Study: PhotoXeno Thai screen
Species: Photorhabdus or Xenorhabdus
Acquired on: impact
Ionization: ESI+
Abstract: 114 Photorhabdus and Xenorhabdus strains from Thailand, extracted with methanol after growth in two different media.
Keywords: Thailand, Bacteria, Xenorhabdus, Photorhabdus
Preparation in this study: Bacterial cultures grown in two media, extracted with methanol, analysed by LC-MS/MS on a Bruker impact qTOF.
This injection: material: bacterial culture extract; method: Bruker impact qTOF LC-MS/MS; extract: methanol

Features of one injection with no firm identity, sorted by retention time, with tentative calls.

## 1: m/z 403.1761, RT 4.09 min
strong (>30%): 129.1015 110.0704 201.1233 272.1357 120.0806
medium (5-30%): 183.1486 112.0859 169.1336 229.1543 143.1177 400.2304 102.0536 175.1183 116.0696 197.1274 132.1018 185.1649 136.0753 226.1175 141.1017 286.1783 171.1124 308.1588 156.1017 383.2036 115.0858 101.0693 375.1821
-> Neutral losses: CO to 375.1821. By mass alone: 116.0696 C5H10NO2+, 115.0858 C5H11N2O+, 102.0536 C4H8NO2+, 101.0693 C4H9N2O+. No formula scored well. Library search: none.

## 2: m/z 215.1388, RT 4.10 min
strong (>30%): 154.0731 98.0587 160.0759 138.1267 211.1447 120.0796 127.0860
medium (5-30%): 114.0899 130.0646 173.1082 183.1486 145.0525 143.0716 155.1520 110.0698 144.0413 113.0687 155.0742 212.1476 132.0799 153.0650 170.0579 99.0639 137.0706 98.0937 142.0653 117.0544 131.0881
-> Ion formula probably C10H19N2O3+. Possibly formed in the source. Estimated probability 0.70.
Peaks: 98.0587 C5H8NO+; 113.0687 C5H9N2O+; 114.0899 C6H12NO+; 117.0544 C5H9O3+; 127.0860 C6H11N2O+; 130.0646 C9H8N+; 132.0799 C9H10N+; 137.0706 C7H9N2O+; 138.1267 C9H16N+; 153.0650 C7H9N2O2+

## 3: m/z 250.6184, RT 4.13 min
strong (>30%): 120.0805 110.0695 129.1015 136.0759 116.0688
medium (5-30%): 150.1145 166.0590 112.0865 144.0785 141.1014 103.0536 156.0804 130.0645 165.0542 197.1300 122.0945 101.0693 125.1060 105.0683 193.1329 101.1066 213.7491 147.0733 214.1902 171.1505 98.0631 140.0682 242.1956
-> No formula scored well. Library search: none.
